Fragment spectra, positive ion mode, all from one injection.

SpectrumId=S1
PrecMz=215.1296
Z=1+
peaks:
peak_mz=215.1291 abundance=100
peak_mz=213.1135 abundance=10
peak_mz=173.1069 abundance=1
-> The ion is C12H15N4+. Retention 2.0 min.

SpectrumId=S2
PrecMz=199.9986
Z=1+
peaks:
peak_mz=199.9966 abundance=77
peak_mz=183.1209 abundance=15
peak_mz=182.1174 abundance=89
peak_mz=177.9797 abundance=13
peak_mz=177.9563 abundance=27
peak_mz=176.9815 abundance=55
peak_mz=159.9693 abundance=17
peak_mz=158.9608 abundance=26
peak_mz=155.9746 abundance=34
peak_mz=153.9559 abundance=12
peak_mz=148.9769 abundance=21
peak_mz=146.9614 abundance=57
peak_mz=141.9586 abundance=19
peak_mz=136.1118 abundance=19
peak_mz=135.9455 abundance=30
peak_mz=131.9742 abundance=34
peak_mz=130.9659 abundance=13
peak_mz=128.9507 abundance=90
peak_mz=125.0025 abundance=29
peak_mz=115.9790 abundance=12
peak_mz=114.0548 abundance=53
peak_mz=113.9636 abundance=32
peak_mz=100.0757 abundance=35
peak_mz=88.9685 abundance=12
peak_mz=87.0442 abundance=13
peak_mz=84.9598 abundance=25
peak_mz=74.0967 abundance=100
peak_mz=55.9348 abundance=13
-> Likely metal adduct ion. Retention 0.3 min.

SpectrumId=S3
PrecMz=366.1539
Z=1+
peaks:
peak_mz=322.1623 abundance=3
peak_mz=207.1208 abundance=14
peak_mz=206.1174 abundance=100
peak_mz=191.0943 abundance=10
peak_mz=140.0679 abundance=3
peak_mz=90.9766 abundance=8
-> Ion formula probably C18H24NO7+. Retention 1.8 min.
Peak assignments: 206.1174 C12H16NO2+; 191.0943 C11H13NO2+•

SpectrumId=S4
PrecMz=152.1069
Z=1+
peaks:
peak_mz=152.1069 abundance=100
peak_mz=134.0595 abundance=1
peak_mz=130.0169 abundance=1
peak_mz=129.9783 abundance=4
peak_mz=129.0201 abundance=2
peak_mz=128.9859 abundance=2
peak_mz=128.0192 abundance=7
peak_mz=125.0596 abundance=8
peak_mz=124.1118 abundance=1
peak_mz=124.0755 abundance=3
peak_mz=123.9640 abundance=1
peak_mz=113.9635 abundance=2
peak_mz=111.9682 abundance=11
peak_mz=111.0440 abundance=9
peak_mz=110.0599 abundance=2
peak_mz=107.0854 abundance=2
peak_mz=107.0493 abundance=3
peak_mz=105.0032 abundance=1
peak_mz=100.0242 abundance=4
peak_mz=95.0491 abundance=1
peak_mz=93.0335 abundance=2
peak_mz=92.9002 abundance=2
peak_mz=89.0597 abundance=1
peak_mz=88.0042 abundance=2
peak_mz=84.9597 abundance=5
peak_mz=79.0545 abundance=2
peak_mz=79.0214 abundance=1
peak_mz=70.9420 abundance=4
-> Ion formula probably C9H14NO+. A better scan would help confirm this. Retention 0.3 min.

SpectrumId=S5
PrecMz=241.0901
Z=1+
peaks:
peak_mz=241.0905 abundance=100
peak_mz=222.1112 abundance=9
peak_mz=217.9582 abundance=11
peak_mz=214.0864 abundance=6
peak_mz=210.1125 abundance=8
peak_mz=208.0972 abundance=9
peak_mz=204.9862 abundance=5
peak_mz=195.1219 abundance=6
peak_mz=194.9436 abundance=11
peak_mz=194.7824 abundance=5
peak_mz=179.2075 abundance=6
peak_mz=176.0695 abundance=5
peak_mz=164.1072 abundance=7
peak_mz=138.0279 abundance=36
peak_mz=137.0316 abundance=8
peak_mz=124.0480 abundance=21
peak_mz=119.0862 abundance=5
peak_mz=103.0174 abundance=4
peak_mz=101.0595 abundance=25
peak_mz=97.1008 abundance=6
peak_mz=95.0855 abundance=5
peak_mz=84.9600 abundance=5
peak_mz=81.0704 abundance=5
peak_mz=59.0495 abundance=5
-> Formula: undetermined. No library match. Retention 0.5 min.

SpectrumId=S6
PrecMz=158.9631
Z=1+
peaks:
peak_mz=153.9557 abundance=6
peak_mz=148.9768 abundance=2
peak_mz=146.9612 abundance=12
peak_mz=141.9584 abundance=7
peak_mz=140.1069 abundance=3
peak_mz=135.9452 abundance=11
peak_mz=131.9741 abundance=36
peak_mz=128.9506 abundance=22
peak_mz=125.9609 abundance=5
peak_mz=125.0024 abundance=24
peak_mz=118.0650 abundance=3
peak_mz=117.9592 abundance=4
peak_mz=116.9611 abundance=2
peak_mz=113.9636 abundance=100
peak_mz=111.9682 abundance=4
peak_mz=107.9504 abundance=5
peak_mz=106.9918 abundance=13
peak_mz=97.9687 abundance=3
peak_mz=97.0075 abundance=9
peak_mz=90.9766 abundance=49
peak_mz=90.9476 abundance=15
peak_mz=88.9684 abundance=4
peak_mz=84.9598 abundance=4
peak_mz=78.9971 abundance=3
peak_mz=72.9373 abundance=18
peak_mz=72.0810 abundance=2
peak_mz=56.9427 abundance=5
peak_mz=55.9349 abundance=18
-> Likely inorganic or metal-containing ion. Retention 0.3 min.

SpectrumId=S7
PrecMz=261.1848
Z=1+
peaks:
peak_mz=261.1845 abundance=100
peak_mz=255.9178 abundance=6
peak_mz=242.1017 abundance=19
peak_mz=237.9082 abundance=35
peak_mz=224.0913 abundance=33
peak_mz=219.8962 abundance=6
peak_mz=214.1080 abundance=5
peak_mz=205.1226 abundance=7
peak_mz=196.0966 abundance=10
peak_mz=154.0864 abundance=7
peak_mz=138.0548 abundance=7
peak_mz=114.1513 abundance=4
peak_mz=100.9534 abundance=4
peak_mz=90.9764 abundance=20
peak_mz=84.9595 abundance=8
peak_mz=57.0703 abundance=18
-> Precursor loses C4H8 to 205.1226. Formula: undetermined. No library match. Retention 1.0 min.

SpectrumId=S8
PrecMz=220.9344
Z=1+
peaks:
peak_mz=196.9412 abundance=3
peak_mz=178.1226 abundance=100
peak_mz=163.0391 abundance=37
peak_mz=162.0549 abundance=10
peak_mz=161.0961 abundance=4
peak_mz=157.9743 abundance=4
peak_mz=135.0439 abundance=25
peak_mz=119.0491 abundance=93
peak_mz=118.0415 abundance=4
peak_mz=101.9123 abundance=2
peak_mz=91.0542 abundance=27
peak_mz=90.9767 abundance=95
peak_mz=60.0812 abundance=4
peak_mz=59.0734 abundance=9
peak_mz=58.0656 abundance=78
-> Formula: undetermined. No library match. Retention 0.8 min.

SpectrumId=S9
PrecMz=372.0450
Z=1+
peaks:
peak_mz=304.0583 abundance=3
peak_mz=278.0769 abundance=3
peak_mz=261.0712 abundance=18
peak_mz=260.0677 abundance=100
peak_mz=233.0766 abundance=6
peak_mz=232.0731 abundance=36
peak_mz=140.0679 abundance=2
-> Formula candidates: C10H19N3O6PS2+ (95% of fragment height). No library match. Retention 0.5 min.

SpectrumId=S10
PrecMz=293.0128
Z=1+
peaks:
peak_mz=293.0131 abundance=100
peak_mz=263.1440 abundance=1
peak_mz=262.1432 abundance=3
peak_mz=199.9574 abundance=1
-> The ion is C9H10N4NaO2S2+. Another ion of the same compound would help confirm this. Retention 2.2 min.

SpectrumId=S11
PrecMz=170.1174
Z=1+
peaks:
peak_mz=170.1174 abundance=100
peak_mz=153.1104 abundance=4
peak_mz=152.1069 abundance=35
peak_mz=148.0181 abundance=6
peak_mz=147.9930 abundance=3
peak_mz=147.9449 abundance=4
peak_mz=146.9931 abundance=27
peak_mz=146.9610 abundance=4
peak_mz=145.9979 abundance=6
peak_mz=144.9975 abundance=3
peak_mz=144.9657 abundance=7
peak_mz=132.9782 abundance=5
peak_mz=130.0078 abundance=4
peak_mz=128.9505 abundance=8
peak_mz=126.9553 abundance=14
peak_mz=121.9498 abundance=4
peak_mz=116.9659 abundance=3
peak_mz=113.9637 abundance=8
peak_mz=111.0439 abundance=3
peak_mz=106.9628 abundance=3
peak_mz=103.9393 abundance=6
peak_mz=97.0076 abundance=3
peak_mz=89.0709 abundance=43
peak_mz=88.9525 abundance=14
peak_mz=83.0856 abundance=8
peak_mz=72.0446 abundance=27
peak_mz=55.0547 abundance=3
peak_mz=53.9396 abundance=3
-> Ion formula probably C9H16NO2+. Retention 0.3 min.

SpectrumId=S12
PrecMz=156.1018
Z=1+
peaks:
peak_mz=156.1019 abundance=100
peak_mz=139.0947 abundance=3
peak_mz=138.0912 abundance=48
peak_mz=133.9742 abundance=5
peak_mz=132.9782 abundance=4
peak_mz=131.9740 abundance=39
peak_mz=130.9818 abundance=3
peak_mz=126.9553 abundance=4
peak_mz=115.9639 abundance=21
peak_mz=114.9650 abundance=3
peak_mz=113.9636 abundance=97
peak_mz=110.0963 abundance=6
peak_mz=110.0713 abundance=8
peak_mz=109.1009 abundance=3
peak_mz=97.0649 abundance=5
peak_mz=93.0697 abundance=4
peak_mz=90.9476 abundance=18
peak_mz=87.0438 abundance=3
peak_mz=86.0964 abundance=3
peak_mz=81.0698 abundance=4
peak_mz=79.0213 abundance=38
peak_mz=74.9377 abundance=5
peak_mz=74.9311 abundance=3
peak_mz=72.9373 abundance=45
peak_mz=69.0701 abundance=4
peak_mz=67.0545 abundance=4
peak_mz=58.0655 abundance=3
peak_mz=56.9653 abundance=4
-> The ion is C8H14NO2+. May be an in-source fragment. Some main peaks are unassigned, so the spectrum may be mixed. Retention 0.3 min.

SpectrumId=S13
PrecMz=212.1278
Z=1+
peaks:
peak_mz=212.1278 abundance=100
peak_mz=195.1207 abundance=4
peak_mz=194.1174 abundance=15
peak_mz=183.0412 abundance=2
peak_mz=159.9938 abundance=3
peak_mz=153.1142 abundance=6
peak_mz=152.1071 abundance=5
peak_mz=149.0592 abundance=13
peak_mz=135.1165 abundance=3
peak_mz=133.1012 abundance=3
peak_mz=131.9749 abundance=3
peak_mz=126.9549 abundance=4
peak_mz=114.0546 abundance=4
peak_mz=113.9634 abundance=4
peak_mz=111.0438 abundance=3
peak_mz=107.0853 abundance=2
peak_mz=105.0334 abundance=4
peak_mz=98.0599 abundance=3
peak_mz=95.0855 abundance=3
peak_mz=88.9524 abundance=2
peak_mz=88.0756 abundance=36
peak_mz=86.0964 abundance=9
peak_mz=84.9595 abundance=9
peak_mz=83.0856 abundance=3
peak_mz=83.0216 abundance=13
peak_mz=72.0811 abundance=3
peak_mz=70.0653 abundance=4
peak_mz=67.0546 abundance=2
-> Ion C11H18NO3+, likely [M+H]+ of C11H17NO3; structure open. Retention 0.4 min.
Peak assignments: 212.1278 C11H18NO3+ precursor; 194.1174 C11H16NO2+ (loss of H2O); 152.1071 C9H14NO+ (loss of C2H4O2); 149.0592 C9H9O2+ (loss of C2H9NO); 135.1165 C10H15+ (loss of CH3NO3); 133.1012 C10H13+ (loss of CH5NO3); 114.0546 C5H8NO2+ (loss of C6H10O); 111.0438 C6H7O2+; 107.0853 C8H11+; 105.0334 C7H5O+; 98.0599 C5H8NO+; 95.0855 C7H11+; 88.0756 C4H10NO+; 86.0964 C5H12N+; 83.0856 C6H11+; 72.0811 C4H10N+; 70.0653 C4H8N+; 67.0546 C5H7+

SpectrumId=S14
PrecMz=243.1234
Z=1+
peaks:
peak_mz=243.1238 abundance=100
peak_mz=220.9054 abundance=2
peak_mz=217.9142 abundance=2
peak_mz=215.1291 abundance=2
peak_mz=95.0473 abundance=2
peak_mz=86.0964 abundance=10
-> Precursor loses CO to 215.1291. Formula candidates: C13H15N4O+ (70% of fragment height). The first would be C13H14N4O as [M+H]+. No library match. Retention 0.7 min.

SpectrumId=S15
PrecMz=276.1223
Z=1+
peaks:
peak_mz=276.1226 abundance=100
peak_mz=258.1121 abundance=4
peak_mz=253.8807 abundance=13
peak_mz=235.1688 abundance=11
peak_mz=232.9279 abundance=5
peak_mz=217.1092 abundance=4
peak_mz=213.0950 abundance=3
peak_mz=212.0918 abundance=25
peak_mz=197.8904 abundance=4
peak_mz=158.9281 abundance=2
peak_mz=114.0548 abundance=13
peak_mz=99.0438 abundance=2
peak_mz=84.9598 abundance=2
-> Ion formula probably C13H19NNaO4+. Another ion of the same compound would help confirm this. Retention 0.5 min.
Peak assignments: 276.1226 C13H19NNaO4+ precursor; 217.1092 C13H15NO2+•; 212.0918 C10H14NO4+ (loss of C3H5Na); 114.0548 C5H8NO2+; 99.0438 C5H7O2+

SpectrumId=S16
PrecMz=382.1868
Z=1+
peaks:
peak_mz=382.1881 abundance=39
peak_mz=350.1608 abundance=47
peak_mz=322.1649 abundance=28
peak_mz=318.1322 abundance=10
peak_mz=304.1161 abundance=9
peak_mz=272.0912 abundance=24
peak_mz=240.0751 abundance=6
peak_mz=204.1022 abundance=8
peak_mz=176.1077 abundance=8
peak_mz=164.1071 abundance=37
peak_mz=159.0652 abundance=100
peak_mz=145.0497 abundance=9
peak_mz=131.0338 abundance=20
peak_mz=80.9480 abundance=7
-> Precursor loses CH4O to 350.1608, C2H4O2 to 322.1649. Formula: undetermined. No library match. Retention 2.2 min.

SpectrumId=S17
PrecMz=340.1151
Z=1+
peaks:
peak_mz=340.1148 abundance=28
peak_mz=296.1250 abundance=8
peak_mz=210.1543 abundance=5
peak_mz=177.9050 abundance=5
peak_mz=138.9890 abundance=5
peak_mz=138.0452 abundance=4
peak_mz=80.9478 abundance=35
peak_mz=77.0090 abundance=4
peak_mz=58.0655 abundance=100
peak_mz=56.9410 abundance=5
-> Ion C17H19NNaO5+, likely [M+Na]+ of C17H19NO5; structure open. Another ion of the same compound would help confirm this. Retention 2.8 min.
Peak assignments: 340.1148 C17H19NNaO5+ precursor; 296.1250 C16H19NNaO3+ (loss of CO2); 58.0655 C3H8N+

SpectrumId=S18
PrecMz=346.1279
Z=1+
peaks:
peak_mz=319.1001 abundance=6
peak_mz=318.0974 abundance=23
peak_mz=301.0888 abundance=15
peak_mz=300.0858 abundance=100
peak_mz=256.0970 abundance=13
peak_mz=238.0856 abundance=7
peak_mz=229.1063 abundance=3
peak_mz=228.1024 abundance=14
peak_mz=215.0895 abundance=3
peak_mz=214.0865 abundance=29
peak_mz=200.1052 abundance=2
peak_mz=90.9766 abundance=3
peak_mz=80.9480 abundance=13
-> Ion C18H20NO6+, likely [M+H]+ of C18H19NO6; structure open. A better scan would help confirm this. Retention 2.7 min.
Peak assignments: 318.0974 C16H16NO6+ (loss of C2H4); 300.0858 C16H14NO5+ (loss of C2H6O); 256.0970 C15H14NO3+ (loss of C3H6O3); 238.0856 C15H12NO2+; 228.1024 C14H14NO2+; 214.0865 C13H12NO2+

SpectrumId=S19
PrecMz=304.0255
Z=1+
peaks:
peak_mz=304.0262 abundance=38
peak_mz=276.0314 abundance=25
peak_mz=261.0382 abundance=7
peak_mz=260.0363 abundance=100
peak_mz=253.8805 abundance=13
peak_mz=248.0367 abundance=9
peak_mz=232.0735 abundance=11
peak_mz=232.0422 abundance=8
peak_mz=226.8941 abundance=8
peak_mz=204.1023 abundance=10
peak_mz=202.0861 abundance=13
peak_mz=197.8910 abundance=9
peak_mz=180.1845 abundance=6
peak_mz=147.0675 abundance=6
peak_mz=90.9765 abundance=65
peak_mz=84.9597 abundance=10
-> Precursor loses CO to 276.0314, CO2 to 260.0363. Formula: undetermined. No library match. Retention 1.0 min.

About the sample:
Species: Mus musculus
MS platform: Q Exactive
Preparation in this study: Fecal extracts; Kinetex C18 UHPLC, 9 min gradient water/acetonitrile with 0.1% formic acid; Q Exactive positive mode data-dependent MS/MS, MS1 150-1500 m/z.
This injection: strain: C57BL/6N; method: C18 UHPLC, Q Exactive, positive mode; run type: standard; material: feces
Study: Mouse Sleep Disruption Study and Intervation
